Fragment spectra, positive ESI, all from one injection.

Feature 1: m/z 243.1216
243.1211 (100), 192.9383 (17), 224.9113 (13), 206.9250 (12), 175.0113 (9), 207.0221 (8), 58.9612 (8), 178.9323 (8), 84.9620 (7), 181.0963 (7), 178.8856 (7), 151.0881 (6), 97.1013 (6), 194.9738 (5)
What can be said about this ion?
Not annotated. Retention time: 475 s.

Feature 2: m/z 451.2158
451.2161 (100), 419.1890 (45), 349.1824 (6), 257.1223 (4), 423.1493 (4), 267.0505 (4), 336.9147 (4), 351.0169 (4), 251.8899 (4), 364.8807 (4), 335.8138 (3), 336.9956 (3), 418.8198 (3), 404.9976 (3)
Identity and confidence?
Ion formula probably C25H28FN4O3+. Confidence 0.54. Retention time: 507 s.
Peaks:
  267.0505 C13H7N4O3+
  419.1890 C24H24FN4O2+ loss of CH4O
  451.2161 precursor

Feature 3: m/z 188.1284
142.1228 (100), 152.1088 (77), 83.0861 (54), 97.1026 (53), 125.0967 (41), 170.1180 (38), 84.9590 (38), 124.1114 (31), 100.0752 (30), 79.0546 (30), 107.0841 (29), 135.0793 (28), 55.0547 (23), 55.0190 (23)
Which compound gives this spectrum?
Likely formula C9H17NO3 ([M+H]+, ion C9H18NO3+). Confidence 0.81. Retention time: 510 s.
Peaks:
  55.0190 C3H3O+
  55.0547 C4H7+
  79.0546 C6H7+
  83.0861 C6H11+
  97.1026 C7H13+ loss of C2H5NO3
  100.0752 C5H10NO+ loss of C4H8O2
  124.1114 C8H14N+ loss of CH2O2 + H2O
  125.0967 C8H13O+ loss of CH5NO2
  142.1228 C8H16NO+ loss of CH2O2
  170.1180 C9H16NO2+ loss of H2O

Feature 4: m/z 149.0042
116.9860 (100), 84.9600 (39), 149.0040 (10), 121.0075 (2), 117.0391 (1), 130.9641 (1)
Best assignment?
Likely inorganic or metal-containing ion. Confidence 0.80. Retention time: 519 s.

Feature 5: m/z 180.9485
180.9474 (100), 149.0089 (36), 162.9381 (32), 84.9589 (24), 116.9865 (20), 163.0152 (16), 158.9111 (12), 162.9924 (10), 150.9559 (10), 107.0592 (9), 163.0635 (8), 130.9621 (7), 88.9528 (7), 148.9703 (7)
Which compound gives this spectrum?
Likely inorganic or metal-containing ion. Confidence 0.80. Retention time: 496 s.

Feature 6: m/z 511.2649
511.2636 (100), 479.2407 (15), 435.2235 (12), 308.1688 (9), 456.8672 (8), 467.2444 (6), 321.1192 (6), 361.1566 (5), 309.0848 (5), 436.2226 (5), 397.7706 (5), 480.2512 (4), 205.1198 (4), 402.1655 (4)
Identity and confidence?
Mass differences fit CH4O to 479.2407. Retention time: 492 s.

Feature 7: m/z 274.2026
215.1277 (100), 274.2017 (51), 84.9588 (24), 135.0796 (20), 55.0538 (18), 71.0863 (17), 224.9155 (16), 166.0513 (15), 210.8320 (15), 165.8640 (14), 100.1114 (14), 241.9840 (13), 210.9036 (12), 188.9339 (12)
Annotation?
Ion formula probably C14H28NO4+. Confidence 0.53. Retention time: 456 s.
Peaks:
  55.0538 C4H7+
  71.0863 C5H11+
  100.1114 C6H14N+
  135.0796 C9H11O+
  215.1277 C11H19O4+ loss of C3H9N
  274.2017 precursor

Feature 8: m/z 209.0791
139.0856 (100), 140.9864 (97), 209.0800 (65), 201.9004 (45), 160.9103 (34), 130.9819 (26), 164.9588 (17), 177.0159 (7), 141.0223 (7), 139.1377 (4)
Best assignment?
Ion formula probably C9H14NaO4+. Another ion of the same compound would help confirm this. Some main peaks are unassigned, so the spectrum may be mixed. Retention time: 447 s.

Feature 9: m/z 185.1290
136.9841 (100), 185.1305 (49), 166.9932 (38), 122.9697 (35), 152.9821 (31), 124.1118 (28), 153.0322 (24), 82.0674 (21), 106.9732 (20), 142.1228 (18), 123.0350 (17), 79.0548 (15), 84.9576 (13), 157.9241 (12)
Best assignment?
Likely formula C9H16N2O2 ([M+H]+, ion C9H17N2O2+). Some main peaks are unassigned, so the spectrum may be mixed. Retention time: 496 s.

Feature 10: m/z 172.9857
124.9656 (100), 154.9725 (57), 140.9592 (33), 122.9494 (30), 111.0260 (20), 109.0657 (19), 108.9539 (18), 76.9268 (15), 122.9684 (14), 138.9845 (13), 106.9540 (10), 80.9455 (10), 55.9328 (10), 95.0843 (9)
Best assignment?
Likely inorganic or metal-containing ion. A better scan would help confirm this. Confidence 0.78. Retention time: 501 s.

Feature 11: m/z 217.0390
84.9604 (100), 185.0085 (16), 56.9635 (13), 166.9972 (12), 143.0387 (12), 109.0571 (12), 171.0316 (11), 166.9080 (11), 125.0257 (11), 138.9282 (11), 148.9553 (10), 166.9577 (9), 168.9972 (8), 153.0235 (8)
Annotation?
Mass differences fit C2H2O3 to 143.0387. Retention time: 466 s.

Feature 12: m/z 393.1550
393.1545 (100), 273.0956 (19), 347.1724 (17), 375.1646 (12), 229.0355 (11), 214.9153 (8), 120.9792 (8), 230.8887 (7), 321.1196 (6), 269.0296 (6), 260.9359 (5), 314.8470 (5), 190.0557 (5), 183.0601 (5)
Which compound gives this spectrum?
Ion formula probably C15H30KO9+. Another ion of the same compound would help confirm this. Retention time: 471 s.

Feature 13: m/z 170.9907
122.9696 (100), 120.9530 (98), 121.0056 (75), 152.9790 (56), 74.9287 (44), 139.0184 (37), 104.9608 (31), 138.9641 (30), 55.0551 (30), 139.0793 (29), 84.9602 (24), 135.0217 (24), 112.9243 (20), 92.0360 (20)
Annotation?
Likely inorganic or metal-containing ion. Confidence 0.80. Retention time: 512 s.

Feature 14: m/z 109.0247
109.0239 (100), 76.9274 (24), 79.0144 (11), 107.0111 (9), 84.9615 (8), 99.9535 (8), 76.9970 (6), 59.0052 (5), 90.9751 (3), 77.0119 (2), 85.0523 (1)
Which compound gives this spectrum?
Mass differences fit CH2O to 79.0144, CH4O to 76.9970. Retention time: 510 s.

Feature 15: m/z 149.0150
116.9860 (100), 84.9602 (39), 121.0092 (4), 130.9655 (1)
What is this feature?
Likely inorganic or metal-containing ion. Confidence 0.80. Retention time: 521 s.

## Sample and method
MS platform: 6545 Q-TOF LC/MS
Sample: run type: pooled QC
Title: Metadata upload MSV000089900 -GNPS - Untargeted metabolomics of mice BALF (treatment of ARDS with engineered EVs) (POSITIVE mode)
